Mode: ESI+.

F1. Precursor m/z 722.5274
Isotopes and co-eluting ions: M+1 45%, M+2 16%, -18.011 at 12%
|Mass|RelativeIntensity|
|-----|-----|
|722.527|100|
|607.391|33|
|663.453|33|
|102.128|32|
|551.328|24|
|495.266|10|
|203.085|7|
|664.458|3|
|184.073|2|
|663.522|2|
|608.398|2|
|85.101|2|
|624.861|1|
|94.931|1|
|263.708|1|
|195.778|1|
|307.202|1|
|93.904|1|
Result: Tentative formulas, best first: C45H73NO4P+ (78% of fragment height). Neutral losses: C3H9N to 663.453. RT 8.6 min. Energy setting: 21.

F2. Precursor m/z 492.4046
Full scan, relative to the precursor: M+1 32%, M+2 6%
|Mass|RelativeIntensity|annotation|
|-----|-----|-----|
|102.128|100|C6H16N+|
|492.405|8|C30H54NO4+ (precursor)|
|85.101|4|C6H13+|
Result: [M+H]+ of C30H53NO4; best candidate, uncertain: CCCCCCNC(=O)CCC(C)C1CCC2C3C(O)CC4CC(O)CCC4(C)C3CC(O)C12C. RT 8.7 min. Energy setting: 21.
Structure candidates for C30H53NO4 [M+H]+, most likely first: 51% CCCCCCNC(=O)CCC(C)C1CCC2C3C(O)CC4CC(O)CCC4(C)C3CC(O)C12C | 4% CCCCCCNC(=O)CCC(C)C1CCC2C3C(O)C(O)C4CC(O)CCC4(C)C3CCC12C (in silico) | 45% none of these

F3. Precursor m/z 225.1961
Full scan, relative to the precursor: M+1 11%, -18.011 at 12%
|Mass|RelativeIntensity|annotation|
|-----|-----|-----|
|225.196|100|C13H25N2O+ (precursor)|
|100.112|6|C6H14N+|
|102.128|4|C6H16N+|
|197.215|1||
|76.895|1||
|143.037|1||
|208.166|1||
Result: Ion C13H25N2O+, likely [M+H]+ of C13H24N2O; structure open. RT 8.6 min. Energy setting: 21.
Structure candidates for C13H24N2O [M+H]+, most likely first: 38% Dicyclohexylurea, O=C(NC1CCCCC1)NC1CCCCC1 | 62% none of these

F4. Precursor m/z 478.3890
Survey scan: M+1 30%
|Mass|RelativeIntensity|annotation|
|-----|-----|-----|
|88.112|100|C5H14N+|
|478.390|9|C29H52NO4+ (precursor)|
|71.086|4|C5H11+|
|391.282|3||
|98.884|2||
Result: Best ion formula, uncertain: C29H52NO4+. RT 8.6 min. Energy setting: 21.

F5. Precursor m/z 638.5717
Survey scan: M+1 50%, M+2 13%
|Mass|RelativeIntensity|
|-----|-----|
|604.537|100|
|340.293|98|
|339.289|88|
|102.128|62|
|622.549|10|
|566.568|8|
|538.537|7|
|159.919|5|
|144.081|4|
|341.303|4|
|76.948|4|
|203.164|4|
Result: Composition C39H76NO5+; not identified further. RT 8.7 min. Energy setting: 21.

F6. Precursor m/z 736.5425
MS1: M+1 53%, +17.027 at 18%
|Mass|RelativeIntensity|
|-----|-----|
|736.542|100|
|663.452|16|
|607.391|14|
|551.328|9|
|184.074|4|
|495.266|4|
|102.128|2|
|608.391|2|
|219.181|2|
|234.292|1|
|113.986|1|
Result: Tentative formulas, best first: C46H75NO4P+ (83% of fragment height). RT 8.6 min. Energy setting: 21.

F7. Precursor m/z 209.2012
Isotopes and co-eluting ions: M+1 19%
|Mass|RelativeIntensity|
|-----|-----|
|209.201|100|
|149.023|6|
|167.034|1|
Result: Composition C13H25N2+; not identified further. May be an in-source fragment. RT 8.7 min. Energy setting: 21.

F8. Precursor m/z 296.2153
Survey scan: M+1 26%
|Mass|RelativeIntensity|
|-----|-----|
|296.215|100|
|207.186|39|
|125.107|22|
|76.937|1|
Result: Tentative formulas, best first: C16H30N3S+ (76% of fragment height). Assuming C16H30N3S+: peaks explained: 207.186 C13H23N2+, 125.107 C7H13N2+. RT 8.6 min. Energy setting: 21.

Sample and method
Sample origin: Homo sapiens; human cytomegalovirus
MS platform: Thermo Orbitrap Exploris 240
Strain: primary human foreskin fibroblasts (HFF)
Dose: 100 ug/mL
Time: 72 hours post infection
Treatment: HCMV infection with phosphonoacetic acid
Material: cultured primary fibroblast cells
Method: positive mode, reversed phase C18
Data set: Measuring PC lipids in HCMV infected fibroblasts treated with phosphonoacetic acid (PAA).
